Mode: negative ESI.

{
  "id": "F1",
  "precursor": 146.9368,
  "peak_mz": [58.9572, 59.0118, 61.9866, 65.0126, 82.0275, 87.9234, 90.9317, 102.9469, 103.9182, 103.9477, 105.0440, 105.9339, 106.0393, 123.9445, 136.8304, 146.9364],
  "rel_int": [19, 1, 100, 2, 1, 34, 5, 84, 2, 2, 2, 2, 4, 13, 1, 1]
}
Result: Likely inorganic or metal-containing ion. Retention time: 9.3 min. CE 30.

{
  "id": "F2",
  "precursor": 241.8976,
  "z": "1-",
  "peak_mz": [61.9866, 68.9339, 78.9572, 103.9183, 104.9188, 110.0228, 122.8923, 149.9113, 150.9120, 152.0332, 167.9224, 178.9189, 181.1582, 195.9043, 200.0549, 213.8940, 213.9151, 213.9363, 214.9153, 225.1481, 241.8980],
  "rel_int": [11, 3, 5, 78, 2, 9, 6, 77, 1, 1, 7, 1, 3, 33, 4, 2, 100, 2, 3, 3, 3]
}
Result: Likely inorganic or metal-containing ion. Retention time: 9.3 min. CE 30.

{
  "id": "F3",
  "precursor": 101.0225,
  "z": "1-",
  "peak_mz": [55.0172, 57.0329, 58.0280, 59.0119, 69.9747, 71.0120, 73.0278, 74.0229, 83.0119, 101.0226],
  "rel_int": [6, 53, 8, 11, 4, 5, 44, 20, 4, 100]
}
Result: Precursor loses CO to 73.0278, C2H2O to 59.0119, CO2 to 57.0329, CH2O2 to 55.0172. Formula: undetermined. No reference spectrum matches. Retention time: 9.3 min. CE 30.

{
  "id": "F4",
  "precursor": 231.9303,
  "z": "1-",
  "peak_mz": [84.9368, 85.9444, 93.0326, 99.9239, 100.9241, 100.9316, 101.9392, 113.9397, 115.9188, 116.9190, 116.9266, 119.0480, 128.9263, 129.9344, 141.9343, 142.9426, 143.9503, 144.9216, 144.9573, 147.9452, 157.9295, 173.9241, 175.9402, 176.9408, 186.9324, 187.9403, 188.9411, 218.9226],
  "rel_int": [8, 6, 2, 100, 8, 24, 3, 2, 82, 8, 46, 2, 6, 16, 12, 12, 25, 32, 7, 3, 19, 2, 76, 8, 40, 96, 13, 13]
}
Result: Likely inorganic or metal-containing ion. Retention time: 9.4 min. CE 30.

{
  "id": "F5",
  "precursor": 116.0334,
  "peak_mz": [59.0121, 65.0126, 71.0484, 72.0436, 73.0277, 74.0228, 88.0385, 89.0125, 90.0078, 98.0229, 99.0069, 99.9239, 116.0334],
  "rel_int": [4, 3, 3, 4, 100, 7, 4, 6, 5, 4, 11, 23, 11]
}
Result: Precursor loses NH3 to 99.0069, HNCO to 73.0277. Formula: undetermined. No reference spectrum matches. Retention time: 9.4 min. CE 30.

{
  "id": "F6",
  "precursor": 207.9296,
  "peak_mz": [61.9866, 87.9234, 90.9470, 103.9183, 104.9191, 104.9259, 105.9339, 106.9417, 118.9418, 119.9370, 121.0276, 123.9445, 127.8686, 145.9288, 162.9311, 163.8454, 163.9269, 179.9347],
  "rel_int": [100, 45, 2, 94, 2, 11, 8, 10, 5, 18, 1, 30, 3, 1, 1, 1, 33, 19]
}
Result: Likely inorganic or metal-containing ion. Retention time: 9.3 min. CE 30.

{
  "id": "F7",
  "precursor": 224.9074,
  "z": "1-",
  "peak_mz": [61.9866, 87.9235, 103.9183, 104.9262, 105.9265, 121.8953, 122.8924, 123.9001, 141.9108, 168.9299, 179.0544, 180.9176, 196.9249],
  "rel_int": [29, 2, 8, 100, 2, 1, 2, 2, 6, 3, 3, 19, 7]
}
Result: Likely inorganic or metal-containing ion. Retention time: 9.3 min. CE 30.

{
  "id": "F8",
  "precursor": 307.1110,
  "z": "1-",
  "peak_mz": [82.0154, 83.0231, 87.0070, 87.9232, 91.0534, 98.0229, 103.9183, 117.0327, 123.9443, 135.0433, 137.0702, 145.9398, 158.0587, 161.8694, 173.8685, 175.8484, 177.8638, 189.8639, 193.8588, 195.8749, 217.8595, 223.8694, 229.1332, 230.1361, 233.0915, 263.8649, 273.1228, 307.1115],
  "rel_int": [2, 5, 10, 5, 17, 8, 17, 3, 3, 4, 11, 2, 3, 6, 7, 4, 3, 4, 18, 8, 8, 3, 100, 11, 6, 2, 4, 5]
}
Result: Tentatively benzylpenilloic acid, CC1(C)SC(CNC(=O)Cc2ccccc2)NC1C(=O)O (C15H20N2O3S, [M-H]-). Class: Carboxylic acids and derivatives. This scan alone may not settle the call. Retention time: 9.4 min. CE 30.
Peaks: 229.1332 C14H17N2O-; 233.0915 C12H13N2O3-; 273.1228 C15H17N2O3-; 307.1115 precursor
Ranked candidates for C15H20N2O3S [M-H]-: benzylpenilloic acid, CC1(C)SC(CNC(=O)Cc2ccccc2)NC1C(=O)O, p=0.69; something else, p=0.31

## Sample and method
Organism: Homo sapiens
Sample: strain: RKO; method: negative mode, HSS T3 reversed phase; genotype: SIRT3 knockdown (shSIRT3); material: colorectal cancer cells; time: 72 h pyruvate deprivation; treatment: nicotinamide 10 mM for 6 h, then pyruvate deprivation
Dataset: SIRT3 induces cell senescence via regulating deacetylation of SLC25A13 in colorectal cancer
